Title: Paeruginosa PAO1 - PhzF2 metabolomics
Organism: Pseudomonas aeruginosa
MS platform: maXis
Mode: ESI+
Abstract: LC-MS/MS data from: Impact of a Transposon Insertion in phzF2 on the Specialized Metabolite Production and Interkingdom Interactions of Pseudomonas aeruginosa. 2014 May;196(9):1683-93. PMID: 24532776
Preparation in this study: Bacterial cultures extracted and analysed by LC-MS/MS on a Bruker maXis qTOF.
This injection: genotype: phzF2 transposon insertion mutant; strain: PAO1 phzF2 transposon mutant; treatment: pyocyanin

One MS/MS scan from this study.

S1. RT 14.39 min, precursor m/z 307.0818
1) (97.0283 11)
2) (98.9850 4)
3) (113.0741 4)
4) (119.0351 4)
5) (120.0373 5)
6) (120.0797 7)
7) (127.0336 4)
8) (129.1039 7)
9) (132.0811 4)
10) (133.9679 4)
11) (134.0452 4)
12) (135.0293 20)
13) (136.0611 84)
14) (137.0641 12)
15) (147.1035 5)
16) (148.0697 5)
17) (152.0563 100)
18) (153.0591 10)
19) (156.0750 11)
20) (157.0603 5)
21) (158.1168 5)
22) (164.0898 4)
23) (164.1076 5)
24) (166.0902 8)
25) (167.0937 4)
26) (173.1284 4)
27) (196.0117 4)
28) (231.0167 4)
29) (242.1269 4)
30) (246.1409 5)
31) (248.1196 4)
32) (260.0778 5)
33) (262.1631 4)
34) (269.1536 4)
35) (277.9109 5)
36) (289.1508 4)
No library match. No formula scored well. Fragments with one fitting formula: 157.0603 C6H9N2O3+, 120.0797 C8H10N+.
